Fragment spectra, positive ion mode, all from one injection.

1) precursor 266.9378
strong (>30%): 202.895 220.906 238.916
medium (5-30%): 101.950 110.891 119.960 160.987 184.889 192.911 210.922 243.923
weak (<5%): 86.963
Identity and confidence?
Likely inorganic or metal-containing ion. RT = 7.5 min

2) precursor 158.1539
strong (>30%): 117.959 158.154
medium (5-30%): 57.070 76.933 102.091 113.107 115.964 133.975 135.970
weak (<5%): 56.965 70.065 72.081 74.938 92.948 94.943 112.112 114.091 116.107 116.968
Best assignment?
Best ion formula, uncertain: C9H20NO+. This spectrum alone may not be enough to confirm it. RT = 7.5 min

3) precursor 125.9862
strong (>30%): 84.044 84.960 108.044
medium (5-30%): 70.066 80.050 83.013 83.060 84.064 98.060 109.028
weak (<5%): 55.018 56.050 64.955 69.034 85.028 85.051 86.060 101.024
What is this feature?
Likely inorganic or metal-containing ion. A better scan would help confirm this. RT = 7.5 min

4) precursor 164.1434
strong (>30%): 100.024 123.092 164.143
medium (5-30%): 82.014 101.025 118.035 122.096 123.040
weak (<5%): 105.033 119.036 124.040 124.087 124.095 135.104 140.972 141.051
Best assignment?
Best ion formula, uncertain: C11H18N+. This spectrum alone may not be enough to confirm it. Much of the strong signal is not assigned to this ion. RT = 7.4 min

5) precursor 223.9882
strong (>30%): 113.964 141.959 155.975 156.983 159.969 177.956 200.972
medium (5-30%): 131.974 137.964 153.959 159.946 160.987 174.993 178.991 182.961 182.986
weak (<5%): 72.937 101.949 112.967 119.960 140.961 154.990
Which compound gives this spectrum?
Likely inorganic or metal-containing ion. RT = 7.4 min

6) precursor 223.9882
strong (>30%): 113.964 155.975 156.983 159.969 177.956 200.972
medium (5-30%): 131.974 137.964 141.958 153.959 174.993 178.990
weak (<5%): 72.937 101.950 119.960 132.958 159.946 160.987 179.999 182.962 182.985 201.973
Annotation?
Likely inorganic or metal-containing ion. RT = 7.5 min

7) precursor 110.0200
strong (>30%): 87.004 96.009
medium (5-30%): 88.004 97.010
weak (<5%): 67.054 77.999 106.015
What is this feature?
Reads as magnesium adduct ion (MgC2H4N3O+). A better scan would help confirm this. RT = 7.5 min

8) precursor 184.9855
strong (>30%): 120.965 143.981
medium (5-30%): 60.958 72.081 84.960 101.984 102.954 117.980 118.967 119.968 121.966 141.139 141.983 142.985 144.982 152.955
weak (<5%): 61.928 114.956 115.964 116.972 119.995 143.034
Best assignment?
Likely inorganic or metal-containing ion. RT = 7.5 min

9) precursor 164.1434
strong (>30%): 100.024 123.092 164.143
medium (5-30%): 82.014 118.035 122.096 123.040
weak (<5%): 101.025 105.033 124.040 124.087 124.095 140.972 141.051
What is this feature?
Best ion formula, uncertain: C11H18N+. This spectrum alone may not be enough to confirm it. Much of the strong signal is not assigned to this ion. RT = 7.5 min

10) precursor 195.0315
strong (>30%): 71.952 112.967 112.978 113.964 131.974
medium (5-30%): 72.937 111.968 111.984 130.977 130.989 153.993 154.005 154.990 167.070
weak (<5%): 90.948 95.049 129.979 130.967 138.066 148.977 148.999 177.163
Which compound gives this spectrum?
Likely inorganic or metal-containing ion. RT = 7.5 min

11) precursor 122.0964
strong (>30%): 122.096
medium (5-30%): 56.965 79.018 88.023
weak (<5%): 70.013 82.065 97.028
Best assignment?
Best ion formula, uncertain: C8H12N+. This spectrum alone may not be enough to confirm it. RT = 7.5 min

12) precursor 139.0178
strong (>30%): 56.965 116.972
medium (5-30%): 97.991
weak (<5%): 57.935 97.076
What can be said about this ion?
Likely inorganic or metal-containing ion. RT = 7.4 min

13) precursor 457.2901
strong (>30%): 325.212 [C17H29N2O4+ loss of C6H12O3] 425.263 [C22H37N2O6+ loss of CH4O]
medium (5-30%): 140.999 146.133 188.983 197.132 [C15H17+] 234.121 242.139 [C12H20NO4+] 265.227 [C16H29N2O+ loss of C7H12O6] 293.186 [C16H25N2O3+ loss of C7H16O4] 295.201 [C16H27N2O3+ loss of C7H14O4] 404.130
Which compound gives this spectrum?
Best ion formula, uncertain: C23H41N2O7+. This ion alone may not settle the call. RT = 7.4 min

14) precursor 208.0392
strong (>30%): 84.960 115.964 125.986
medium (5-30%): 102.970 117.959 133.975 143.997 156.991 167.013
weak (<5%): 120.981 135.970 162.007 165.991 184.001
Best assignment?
Reads as calcium adduct ion (CaC7H10N3O2+). RT = 7.5 min

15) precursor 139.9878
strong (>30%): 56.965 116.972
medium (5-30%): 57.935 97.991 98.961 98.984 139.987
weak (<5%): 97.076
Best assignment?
Likely inorganic or metal-containing ion. RT = 7.5 min

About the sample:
Organism listed for the study: Mammalia
Acquired on: Q Exactive
Extract: 50% methanol
Material: in vitro digested food
Method: LC-MS/MS, Q Exactive, DDA
Project: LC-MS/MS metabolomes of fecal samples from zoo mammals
Keywords: Feces
